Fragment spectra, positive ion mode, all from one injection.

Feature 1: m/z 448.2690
110.115 (int. 2)
167.993 (int. 100) (C7H6NS2+)
168.996 (int. 11)
169.984 (int. 7)
181.074 (int. 3)
190.030 (int. 2)
222.947 (int. 3)
248.147 (int. 2)
281.175 (int. 3)
323.145 (int. 3)
341.013 (int. 2)
367.271 (int. 2)
368.088 (int. 2)
376.280 (int. 3)
418.301 (int. 2)
445.240 (int. 2)
445.316 (int. 4)
448.269 (int. 21) (precursor)
Call: Tentative composition C26H42NOS2+. Retention 583 s.

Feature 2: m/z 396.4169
95.086 (int. 1) (C7H11+)
102.088 (int. 1)
130.158 (int. 4) (C8H20N+)
158.188 (int. 1)
161.090 (int. 1)
198.182 (int. 1)
200.199 (int. 1) (C12H26NO+)
216.128 (int. 1)
260.085 (int. 1)
284.295 (int. 3) (C18H38NO+)
285.296 (int. 1)
326.335 (int. 1)
327.340 (int. 1)
340.356 (int. 15) (C22H46NO+ (loss of C4H8))
341.364 (int. 4)
343.075 (int. 1)
344.876 (int. 1)
396.419 (int. 100) (precursor)
Call: Ion C26H54NO+, likely [M+H]+ of C26H53NO; structure open. Likely class: Fatty Acyls. Retention 589 s.
Structure candidates for C26H53NO [M+H]+, most likely first: N,N-dibutyloctadecanamide, CCCCCCCCCCCCCCCCCC(=O)N(CCCC)CCCC: 0.24 | N,N-bis(2-methylpropyl)octadecanamide, CCCCCCCCCCCCCCCCCC(=O)N(CC(C)C)CC(C)C: 0.21 | N,N-di(butan-2-yl)octadecanamide, CCCCCCCCCCCCCCCCCC(=O)N(C(C)CC)C(C)CC: 0.04 | none of these: 0.51

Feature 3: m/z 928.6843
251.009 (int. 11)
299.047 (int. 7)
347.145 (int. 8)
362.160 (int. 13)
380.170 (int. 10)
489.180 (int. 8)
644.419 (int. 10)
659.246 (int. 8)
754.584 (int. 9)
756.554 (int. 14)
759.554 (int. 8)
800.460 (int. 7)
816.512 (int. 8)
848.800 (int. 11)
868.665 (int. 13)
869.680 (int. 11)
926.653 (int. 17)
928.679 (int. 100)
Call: Losses from the precursor: C2H4O2 to 868.665. Retention 650 s.

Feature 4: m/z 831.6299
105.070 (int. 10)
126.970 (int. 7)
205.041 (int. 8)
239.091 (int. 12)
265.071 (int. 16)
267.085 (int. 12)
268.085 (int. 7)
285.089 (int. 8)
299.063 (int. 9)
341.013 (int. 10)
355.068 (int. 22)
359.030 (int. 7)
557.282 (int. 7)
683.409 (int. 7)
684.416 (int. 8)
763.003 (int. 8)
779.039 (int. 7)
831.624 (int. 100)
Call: Fragments with one fitting formula: 105.070 C8H9+. Retention 651 s.

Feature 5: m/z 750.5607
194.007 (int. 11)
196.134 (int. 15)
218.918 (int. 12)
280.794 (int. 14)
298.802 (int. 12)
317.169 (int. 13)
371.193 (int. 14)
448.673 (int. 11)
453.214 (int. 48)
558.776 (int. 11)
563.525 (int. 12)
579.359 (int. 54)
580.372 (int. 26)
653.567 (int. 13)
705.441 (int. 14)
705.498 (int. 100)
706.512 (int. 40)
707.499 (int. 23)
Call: Losses from the precursor: C2H7N to 705.498. Candidate ion formulas, none certain: C40H81NO9P+ (score 0.29, explains 64%). Retention 730 s.

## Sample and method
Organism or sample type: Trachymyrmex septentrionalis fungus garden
Instrument: maXis
Study design: Fungus gardens of the ant Trachymyrmex septentrionalis were extracted and profiled by LC-MS/MS for metabolomics. Samples are numbered fungus garden extracts with no explicit treatment groups, alongside methanol blanks and standard mixes.
Material: fungus garden
Method: C18 UHPLC, maXis Q-TOF ESI
Extract: DCM:MeOH 2:1
Project: 20180213 NSF FGA metadata MassIVE
Keywords: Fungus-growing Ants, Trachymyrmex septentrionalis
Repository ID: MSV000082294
